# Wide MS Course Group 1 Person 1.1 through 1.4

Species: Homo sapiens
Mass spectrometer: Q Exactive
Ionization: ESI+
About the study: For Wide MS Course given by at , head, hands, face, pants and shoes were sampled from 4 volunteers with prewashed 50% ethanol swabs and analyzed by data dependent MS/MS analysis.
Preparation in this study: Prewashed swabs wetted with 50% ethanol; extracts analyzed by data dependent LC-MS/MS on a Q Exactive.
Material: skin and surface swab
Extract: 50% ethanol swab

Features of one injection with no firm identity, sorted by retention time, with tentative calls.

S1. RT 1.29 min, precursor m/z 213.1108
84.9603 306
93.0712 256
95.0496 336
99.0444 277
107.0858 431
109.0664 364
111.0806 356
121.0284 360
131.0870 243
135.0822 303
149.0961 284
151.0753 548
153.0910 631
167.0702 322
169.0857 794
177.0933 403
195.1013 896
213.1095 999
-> Losses from the precursor: H2O to 195.1013, C2H6O to 167.0702, C2H4O2 to 153.0910, CH2O2 + H2O to 149.0961. Fragments with one fitting formula: 149.0961 C10H13O+, 111.0806 C7H11O+, 107.0858 C8H11+, 99.0444 C5H7O2+, 95.0496 C6H7O+.

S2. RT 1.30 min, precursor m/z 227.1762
84.0457 115
86.0969 175 C5H12N+
100.1124 999 C6H14N+
101.1169 79
109.0663 52
109.1018 56 C8H13+
114.0916 65 C6H12NO+
116.0708 286 C5H10NO2+
118.0865 102 C5H12NO2+
123.0806 218 C8H11O+
149.0963 60 C10H13O+ (loss of C2H10N2O)
151.0756 58
165.0909 146
167.0701 62
181.0498 55
183.1134 199 C9H15N2O2+ (loss of C3H8)
209.1652 310 C12H21N2O+ (loss of H2O)
227.1751 483 precursor
-> Ion C12H23N2O2+, likely [M+H]+ of C12H22N2O2; structure open.
Chance of each structure for C12H22N2O2 [M+H]+: 1,8-diazacyclotetradecane-2,7-dione, O=C1CCCCC(=O)NCCCCCCN1, p=0.36; none of these, p=0.64

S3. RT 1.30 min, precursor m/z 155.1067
81.0704 166 C6H9+ (loss of C3H6O2)
90.9482 93
93.0703 177 C7H9+ (loss of C2H6O2)
95.0495 374 C6H7O+ (loss of C3H8O)
95.0859 274 C7H11+ (loss of C2H4O2)
97.0652 567 C6H9O+ (loss of C3H6O)
99.0444 263 C5H7O2+ (loss of C4H8)
109.0650 217 C7H9O+ (loss of C2H6O)
109.1014 157 C8H13+ (loss of CH2O2)
110.0715 999
111.0443 127 C6H7O2+ (loss of C3H8)
111.0808 170 C7H11O+ (loss of C2H4O)
113.9638 350
131.9742 163
137.0613 97
137.0960 105 C9H13O+ (loss of H2O)
139.0752 118 C8H11O2+ (loss of CH4)
155.1064 360 precursor
-> Ion C9H15O2+, likely [M+H]+ of C9H14O2; structure open.

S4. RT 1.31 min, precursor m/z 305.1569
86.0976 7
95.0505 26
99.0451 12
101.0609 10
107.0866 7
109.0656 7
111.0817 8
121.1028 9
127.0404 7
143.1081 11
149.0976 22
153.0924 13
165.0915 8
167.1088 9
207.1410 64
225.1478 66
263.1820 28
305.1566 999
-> Fragments with one fitting formula: 109.0656 C7H9O+.

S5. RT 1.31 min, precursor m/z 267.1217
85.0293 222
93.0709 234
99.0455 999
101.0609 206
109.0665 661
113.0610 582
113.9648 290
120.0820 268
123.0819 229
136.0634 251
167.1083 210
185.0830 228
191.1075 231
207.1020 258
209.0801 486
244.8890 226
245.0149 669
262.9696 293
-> Losses from the precursor: C2H4O2 to 207.1020.

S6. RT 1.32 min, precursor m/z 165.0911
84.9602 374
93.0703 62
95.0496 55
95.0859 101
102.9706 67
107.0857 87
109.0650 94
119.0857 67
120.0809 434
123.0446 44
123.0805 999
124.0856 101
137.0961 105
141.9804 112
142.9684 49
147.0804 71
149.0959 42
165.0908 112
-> Losses from the precursor: CO to 137.0961, C2H2O to 123.0805. Fragments with one fitting formula: 137.0961 C9H13O+, 123.0805 C8H11O+, 120.0809 C8H10N+, 119.0857 C9H11+, 109.0650 C7H9O+, 107.0857 C8H11+, 95.0859 C7H11+, 95.0496 C6H7O+, 93.0703 C7H9+. Commonly read as 120.0809 (phenylalanine immonium), though other structures fit.

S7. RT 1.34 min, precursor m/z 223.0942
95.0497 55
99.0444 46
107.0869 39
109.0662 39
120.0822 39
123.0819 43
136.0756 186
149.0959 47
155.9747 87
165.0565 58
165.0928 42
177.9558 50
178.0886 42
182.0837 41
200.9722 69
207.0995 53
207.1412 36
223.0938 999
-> Fragments with one fitting formula: 99.0444 C5H7O2+, 95.0497 C6H7O+.

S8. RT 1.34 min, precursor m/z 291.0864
84.0449 114
119.0493 36
123.0441 527 C7H7O2+
124.0489 49
136.0756 334
139.0389 999 C7H7O3+
140.0422 83
147.0439 199 C9H7O2+
151.0409 29
161.0595 42 C10H9O2+
165.0545 315 C9H9O3+
182.0811 261
207.0650 84 C11H11O4+ (loss of C4H4O2)
246.9941 69
247.1075 212
259.1151 37
265.0050 220
291.0857 62 precursor
-> Tentatively epicatechin, Oc1cc(O)c2c(c1)OC(c1ccc(O)c(O)c1)C(O)C2 (C15H14O6, [M+H]+).
Chance of each structure for C15H14O6 [M+H]+: epicatechin, Oc1cc(O)c2c(c1)OC(c1ccc(O)c(O)c1)C(O)C2, p=0.61; Oc1cc(O)c(CC2OC2c2ccc(O)c(O)c2)c(O)c1, p=0.03; 2-(2,3-dihydroxyphenyl)-3,4-dihydro-2H-chromene-3,5,7-triol, Oc1cc(O)c2c(c1)OC(c1cccc(O)c1O)C(O)C2, p=0.03; none of these, p=0.33

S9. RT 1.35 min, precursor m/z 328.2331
86.0975 33
87.0453 55
89.0601 836 C4H9O2+
90.0641 31
106.0510 26
126.0924 56
130.1590 744
133.0859 630 C6H13O3+
134.0903 63
177.1120 231 C8H17O4+
195.1249 75
197.1301 23
221.1408 22
239.1514 30
283.1460 50
283.1747 999 C12H27O7+ (loss of C2H7N)
284.1783 192
-> Ion formula probably C14H34NO7+. Likely class: Organooxygen compounds. This scan alone may not settle the call.

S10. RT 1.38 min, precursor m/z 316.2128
81.0712 70
84.0821 85
86.0978 159
87.0445 114 C4H7O2+
102.0917 999 C5H12NO+
115.0402 73
116.0708 132 C5H10NO2+
123.1169 242 C9H15+
149.0597 185 C9H9O2+
150.0650 129
159.0665 99
159.0783 89
176.0940 69
200.1053 73
216.1226 401 C10H18NO4+
293.9946 72
300.1963 75
316.2113 948 precursor
-> Ion C16H30NO5+, likely [M+H]+ of C16H29NO5; structure open. This scan alone may not settle the call.
Chance of each structure for C16H29NO5 [M+H]+: COC(=O)CCC(=O)OCCN1C(C)(C)CC(O)CC1(C)C, p=0.28; C=C(CC(=O)OC)OOCCN1C(C)(C)CC(O)CC1(C)C, p=0.13; none of these, p=0.59

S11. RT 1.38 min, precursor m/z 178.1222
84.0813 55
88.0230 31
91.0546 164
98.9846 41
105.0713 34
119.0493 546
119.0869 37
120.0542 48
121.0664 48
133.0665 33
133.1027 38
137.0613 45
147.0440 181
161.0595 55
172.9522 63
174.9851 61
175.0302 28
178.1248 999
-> Losses from the precursor: C3H9N to 119.0493. Fragments with one fitting formula: 91.0546 C7H7+, 84.0813 C5H10N+. Commonly read as 91.0546 (benzyl or tropylium), though other structures fit.

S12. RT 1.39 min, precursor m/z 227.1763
84.0457 80
85.0652 65 C5H9O+
86.0969 116 C5H12N+
100.1124 999 C6H14N+
101.1159 74
107.0870 63
109.0650 93 C7H9O+
109.1013 87 C8H13+
116.0708 141 C5H10NO2+
123.0805 349 C8H11O+
151.0755 65
155.0704 69
165.0909 247
167.0724 102
181.0493 87
183.1145 104
209.1656 276 C12H21N2O+ (loss of H2O)
227.1751 493 precursor
-> Ion C12H23N2O2+, likely [M+H]+ of C12H22N2O2; structure open.
Chance of each structure for C12H22N2O2 [M+H]+: 1,8-diazacyclotetradecane-2,7-dione, O=C1CCCCC(=O)NCCCCCCN1, p=0.36; none of these, p=0.64

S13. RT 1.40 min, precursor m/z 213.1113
84.9603 238
93.0704 217 C7H9+
95.0496 262 C6H7O+
107.0858 467 C8H11+
109.0652 326 C7H9O+
111.0820 174
121.0285 288
123.0805 294 C8H11O+ (loss of C3H6O3)
131.0871 193
135.0803 293 C9H11O+ (loss of C2H6O3)
149.0959 339 C10H13O+ (loss of CH2O2 + H2O)
151.0752 540 C9H11O2+ (loss of C2H6O2)
153.0909 617 C9H13O2+ (loss of C2H4O2)
167.0701 307 C9H11O3+ (loss of C2H6O)
169.0858 999 C9H13O3+ (loss of C2H4O)
177.0907 353 C11H13O2+ (loss of 2 H2O)
195.1012 929 C11H15O3+ (loss of H2O)
213.1130 741 precursor
-> Ion C11H17O4+, likely [M+H]+ of C11H16O4; structure open. This scan alone may not settle the call.
Chance of each structure for C11H16O4 [M+H]+: Piterrione D, CC(=O)CCC1=C(CC(C)O)C(=O)OC1, p=0.11; 6,7-dihydroxy-2-propyl-2,4-octadien-4-olide, CCCC1=CC(=CC(O)C(C)O)OC1=O, p=0.03; none of these, p=0.86

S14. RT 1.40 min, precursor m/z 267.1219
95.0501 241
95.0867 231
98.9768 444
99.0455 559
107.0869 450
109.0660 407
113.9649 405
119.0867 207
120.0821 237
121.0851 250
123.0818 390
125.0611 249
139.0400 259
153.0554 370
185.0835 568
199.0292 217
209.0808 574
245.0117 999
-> Fragments with one fitting formula: 153.0554 C8H9O3+.

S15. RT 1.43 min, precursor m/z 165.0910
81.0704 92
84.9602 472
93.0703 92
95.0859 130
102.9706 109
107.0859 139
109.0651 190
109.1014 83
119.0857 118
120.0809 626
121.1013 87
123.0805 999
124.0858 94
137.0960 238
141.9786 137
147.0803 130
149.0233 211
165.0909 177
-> Losses from the precursor: H2O to 147.0803, CO to 137.0960, C2H2O to 123.0805, CH2O2 to 119.0857. Fragments with one fitting formula: 123.0805 C8H11O+, 121.1013 C9H13+, 120.0809 C8H10N+, 119.0857 C9H11+, 109.1014 C8H13+, 109.0651 C7H9O+, 107.0859 C8H11+, 95.0859 C7H11+, 93.0703 C7H9+, 81.0704 C6H9+. Commonly read as 120.0809 (phenylalanine immonium), though other structures fit.
